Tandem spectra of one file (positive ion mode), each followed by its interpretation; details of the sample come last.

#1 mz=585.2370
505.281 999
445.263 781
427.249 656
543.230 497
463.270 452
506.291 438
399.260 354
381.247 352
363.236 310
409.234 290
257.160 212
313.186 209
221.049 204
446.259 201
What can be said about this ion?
Ion formula probably C26H42NaO11S+. A better scan would help confirm this. (p = 0.78). RT = 191 s.
Annotated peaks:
505.281 C26H42NaO8+
463.270 C24H40NaO7+
257.160 C14H25O2S+
221.049 C8H13O5S+

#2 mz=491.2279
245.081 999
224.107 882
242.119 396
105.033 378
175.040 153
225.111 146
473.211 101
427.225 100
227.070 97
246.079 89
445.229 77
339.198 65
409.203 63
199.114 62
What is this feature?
Ion formula probably C26H35O9+. Another ion of the same compound would help confirm this. RT = 183 s

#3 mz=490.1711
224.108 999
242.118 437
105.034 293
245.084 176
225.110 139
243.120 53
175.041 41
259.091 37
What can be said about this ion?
Ion formula probably C24H28NO10+. (p = 0.77). RT = 185 s.
Annotated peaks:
245.084 C14H13O4+
242.118 C15H16NO2+
224.108 C15H14NO+
175.041 C10H7O3+
105.034 C7H5O+

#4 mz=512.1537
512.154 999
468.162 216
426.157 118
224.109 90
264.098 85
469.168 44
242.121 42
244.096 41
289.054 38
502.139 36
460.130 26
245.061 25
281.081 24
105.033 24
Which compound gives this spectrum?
Ion C24H27NNaO10+, likely [M+Na]+ of C24H27NO10; structure open. A better scan would help confirm this. (p = 0.72). RT = 186 s.
Annotated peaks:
512.154 C24H27NNaO10+ (precursor)
468.162 C23H27NNaO8+
245.061 C17H9O2+
224.109 C15H14NO+
105.033 C7H5O+

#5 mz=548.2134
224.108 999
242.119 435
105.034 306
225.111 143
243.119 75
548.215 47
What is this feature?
Ion formula probably C27H34NO11+. A better scan would help confirm this. (p = 0.80). RT = 184 s.
Annotated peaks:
548.215 C27H34NO11+ (precursor)
243.119 C19H15+
242.119 C15H16NO2+
224.108 C15H14NO+
105.034 C7H5O+

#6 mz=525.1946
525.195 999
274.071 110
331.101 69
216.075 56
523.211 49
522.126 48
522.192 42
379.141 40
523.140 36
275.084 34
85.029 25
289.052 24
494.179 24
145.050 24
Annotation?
Ion formula probably C23H34NaO12+. (p = 0.79). RT = 177 s.
Chance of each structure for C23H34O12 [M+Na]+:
C=CCc1cc(OC)c(OC2OC(COC3OC(C)C(O)C(O)C3O)C(O)C(O)C2O)c(OC)c1 (0.06)
C=CCc1cc(OC)c(OC2OC(CO)C(O)C(O)C2OC2OC(C)C(O)C(O)C2O)c(OC)c1 (0.04)
something else (0.90)
Annotated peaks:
525.195 C23H34NaO12+ (precursor)
289.052 C9H14NaO9+
145.050 C6H9O4+
85.029 C4H5O2+

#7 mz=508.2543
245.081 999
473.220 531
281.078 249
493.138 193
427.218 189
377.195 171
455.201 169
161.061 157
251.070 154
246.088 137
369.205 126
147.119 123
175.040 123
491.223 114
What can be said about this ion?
Ion formula probably C26H38NO9+. A better scan would help confirm this. (p = 0.82). RT = 183 s.
Annotated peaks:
473.220 C26H33O8+
377.195 C21H29O6+
369.205 C23H29O4+
251.070 C16H11O3+
245.081 C14H13O4+
175.040 C10H7O3+
161.061 C10H9O2+
147.119 C11H15+

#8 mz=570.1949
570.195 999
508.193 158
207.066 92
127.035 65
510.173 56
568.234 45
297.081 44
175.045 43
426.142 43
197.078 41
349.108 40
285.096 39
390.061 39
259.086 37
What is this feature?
Ion formula probably C27H33NNaO11+. Another ion of the same compound would help confirm this. (p = 0.66). RT = 184 s.
Annotated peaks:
570.195 C27H33NNaO11+ (precursor)
510.173 C25H29NNaO9+
207.066 C11H11O4+
197.078 C8H14NaO4+

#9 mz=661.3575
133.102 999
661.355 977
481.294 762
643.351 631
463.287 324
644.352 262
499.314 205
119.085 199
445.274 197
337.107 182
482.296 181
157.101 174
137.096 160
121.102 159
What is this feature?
Ion formula probably C36H53O11+. (p = 0.82). RT = 185 s.
Annotated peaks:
661.355 C36H53O11+ (precursor)
643.351 C36H51O10+
481.294 C30H41O5+
463.287 C30H39O4+
337.107 C20H17O5+
157.101 C12H13+
137.096 C9H13O+
133.102 C10H13+
121.102 C9H13+
119.085 C9H11+

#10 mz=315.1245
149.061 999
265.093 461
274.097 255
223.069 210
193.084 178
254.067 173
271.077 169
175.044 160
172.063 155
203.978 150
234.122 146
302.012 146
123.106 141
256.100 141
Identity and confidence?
Ion formula probably C18H19O5+. A better scan would help confirm this. Some main peaks are unassigned, so the spectrum may be mixed. RT = 181 s

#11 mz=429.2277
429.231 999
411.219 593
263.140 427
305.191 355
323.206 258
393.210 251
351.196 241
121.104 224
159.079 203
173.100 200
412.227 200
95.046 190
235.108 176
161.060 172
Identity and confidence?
Ion formula probably C25H33O6+. A better scan would help confirm this. RT = 183 s

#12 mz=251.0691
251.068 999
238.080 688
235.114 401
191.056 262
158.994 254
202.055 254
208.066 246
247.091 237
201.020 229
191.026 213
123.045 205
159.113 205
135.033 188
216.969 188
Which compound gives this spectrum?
Composition C14H12NaO3+; not identified further. Another ion of the same compound would help confirm this. Some main peaks are unassigned, so the spectrum may be mixed. RT = 177 s

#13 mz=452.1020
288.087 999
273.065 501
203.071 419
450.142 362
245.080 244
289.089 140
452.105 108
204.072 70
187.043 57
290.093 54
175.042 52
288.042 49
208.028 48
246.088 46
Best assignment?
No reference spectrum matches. Ranked ion formulas (unconfirmed): C20H24NO7P2+ 0.28; C20H22NO9S+ 0.18. RT = 190 s

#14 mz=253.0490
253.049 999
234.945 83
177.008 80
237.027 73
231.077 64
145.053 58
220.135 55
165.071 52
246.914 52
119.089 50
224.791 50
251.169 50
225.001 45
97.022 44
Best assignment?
Ion formula probably C13H10NaO4+. Another ion of the same compound would help confirm this. RT = 177 s

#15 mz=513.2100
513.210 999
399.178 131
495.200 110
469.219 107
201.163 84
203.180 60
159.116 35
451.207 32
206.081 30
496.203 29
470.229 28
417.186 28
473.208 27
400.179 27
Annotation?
Ion C26H34NaO9+, likely [M+Na]+ of C26H34O9; structure open. (p = 0.85). RT = 182 s.
Annotated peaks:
513.210 C26H34NaO9+ (precursor)
495.200 C26H32NaO8+
469.219 C25H34NaO7+
203.180 C15H23+

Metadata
Species: Citrus sinensis
MS platform: maXis 4G
Preparation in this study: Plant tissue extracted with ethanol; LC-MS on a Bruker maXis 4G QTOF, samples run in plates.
Health: Survivor
Strain: Hamlin
Material: Roots
Hlb disease rating: 1
Genotype: rootstock: Swingle
Study: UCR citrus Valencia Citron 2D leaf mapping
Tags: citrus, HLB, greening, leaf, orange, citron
